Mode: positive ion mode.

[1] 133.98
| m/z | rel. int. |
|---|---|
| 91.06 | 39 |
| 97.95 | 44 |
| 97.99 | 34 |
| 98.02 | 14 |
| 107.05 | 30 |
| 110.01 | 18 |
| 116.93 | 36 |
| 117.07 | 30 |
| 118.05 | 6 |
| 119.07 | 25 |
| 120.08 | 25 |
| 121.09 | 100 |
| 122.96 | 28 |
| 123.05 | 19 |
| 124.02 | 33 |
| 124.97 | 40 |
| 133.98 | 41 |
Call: Likely inorganic or metal-containing ion. A better scan would help confirm this. (p = 0.77). RT 383 s.

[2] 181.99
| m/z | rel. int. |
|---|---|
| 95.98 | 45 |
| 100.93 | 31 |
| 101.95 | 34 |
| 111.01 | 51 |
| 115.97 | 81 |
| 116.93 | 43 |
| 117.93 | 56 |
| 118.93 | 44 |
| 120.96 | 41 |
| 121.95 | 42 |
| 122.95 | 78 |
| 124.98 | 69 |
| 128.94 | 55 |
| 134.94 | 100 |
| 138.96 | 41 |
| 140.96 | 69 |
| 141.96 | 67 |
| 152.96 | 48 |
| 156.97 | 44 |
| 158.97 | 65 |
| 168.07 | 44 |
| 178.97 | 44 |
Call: Likely inorganic or metal-containing ion. (p = 0.65). RT 387 s.

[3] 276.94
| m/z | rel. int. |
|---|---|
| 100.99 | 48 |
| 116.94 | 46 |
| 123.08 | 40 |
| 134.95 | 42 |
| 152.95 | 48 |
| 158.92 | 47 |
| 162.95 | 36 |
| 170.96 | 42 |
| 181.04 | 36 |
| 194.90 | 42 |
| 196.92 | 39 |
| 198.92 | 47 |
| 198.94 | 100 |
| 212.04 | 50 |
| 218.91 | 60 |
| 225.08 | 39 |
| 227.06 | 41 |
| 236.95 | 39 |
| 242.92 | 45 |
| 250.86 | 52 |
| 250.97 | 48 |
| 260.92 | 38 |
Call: Likely inorganic or metal-containing ion. (p = 0.65). RT 390 s.

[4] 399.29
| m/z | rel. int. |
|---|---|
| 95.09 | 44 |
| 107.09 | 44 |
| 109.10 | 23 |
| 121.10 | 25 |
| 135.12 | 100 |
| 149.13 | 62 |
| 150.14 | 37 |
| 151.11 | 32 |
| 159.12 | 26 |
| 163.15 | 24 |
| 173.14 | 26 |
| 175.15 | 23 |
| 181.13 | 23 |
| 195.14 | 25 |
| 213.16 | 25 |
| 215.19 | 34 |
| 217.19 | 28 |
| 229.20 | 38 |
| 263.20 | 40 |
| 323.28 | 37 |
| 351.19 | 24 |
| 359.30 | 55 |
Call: Tentative composition C24H40NaO3+. RT 402 s.

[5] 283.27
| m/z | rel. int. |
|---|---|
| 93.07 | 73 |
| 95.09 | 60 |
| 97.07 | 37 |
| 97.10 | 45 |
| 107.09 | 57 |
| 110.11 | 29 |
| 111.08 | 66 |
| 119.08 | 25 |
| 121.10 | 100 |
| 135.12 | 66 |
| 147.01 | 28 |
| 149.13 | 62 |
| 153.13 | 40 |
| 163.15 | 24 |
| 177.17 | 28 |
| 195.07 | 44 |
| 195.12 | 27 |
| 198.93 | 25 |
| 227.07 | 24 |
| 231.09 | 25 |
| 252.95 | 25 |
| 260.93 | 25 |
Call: Tentative composition C18H35O2+. RT 414 s.

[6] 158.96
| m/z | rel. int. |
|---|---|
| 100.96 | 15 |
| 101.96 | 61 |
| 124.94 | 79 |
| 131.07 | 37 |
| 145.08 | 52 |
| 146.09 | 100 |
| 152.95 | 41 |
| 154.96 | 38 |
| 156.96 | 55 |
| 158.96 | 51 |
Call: Likely inorganic or metal-containing ion. (p = 0.65). RT 433 s.

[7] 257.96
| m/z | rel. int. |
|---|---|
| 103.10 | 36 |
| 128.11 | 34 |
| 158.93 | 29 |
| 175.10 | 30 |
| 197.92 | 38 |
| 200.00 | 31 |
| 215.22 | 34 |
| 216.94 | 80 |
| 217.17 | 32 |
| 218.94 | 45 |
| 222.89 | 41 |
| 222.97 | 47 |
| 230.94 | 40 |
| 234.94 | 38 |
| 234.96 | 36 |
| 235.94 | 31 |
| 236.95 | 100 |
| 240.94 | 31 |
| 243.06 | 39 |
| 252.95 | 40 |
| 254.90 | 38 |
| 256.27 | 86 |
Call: Likely inorganic or metal-containing ion. (p = 0.65). RT 454 s.

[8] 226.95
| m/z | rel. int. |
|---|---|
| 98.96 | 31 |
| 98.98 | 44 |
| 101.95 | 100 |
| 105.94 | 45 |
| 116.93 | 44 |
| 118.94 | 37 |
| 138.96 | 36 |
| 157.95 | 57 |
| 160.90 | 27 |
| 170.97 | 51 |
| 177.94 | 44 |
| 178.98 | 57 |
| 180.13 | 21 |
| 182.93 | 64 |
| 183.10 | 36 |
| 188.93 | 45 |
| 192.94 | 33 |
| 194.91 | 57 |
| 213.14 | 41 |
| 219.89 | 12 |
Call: Likely inorganic or metal-containing ion. (p = 0.65). RT 462 s.

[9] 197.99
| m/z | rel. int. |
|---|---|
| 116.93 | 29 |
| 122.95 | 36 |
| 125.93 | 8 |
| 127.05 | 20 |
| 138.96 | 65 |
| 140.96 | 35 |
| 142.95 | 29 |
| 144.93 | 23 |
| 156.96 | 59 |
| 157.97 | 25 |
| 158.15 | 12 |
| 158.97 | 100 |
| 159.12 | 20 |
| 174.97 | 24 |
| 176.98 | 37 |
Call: Likely inorganic or metal-containing ion. (p = 0.65). RT 482 s.

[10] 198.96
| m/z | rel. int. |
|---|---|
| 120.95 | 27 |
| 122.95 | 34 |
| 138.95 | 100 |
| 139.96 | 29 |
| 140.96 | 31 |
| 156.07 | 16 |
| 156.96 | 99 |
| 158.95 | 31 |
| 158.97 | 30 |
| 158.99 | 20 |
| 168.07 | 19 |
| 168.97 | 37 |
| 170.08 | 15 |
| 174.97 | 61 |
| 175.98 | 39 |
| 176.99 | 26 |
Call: Likely inorganic or metal-containing ion. (p = 0.65). RT 489 s.

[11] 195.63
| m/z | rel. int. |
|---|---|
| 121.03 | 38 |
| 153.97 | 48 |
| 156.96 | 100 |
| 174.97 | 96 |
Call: Likely inorganic or metal-containing ion. (p = 0.65). RT 495 s.

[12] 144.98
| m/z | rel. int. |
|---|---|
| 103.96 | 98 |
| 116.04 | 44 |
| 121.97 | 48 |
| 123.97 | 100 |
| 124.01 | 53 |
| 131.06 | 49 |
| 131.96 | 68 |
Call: Likely inorganic or metal-containing ion. (p = 0.80). RT 512 s.

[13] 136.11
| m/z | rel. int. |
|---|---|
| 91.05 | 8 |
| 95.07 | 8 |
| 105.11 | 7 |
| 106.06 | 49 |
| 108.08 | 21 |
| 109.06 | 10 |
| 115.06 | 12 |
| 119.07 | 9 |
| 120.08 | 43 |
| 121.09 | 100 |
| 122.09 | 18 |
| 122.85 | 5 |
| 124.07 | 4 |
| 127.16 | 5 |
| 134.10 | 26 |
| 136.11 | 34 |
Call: Composition C9H14N+; not identified further. RT 529 s.

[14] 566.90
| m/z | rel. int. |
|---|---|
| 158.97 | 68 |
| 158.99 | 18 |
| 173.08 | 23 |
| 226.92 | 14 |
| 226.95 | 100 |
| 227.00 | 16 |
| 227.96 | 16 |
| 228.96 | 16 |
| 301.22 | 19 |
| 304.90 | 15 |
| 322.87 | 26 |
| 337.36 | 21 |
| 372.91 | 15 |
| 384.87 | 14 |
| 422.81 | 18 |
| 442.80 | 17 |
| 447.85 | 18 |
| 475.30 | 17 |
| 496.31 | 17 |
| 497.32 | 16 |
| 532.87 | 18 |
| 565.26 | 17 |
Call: Likely inorganic or metal-containing ion. (p = 0.65). RT 542 s.

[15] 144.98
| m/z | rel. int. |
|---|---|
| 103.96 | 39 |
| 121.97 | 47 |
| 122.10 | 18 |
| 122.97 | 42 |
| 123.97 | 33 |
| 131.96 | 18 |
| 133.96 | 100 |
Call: Likely inorganic or metal-containing ion. (p = 0.80). RT 546 s.
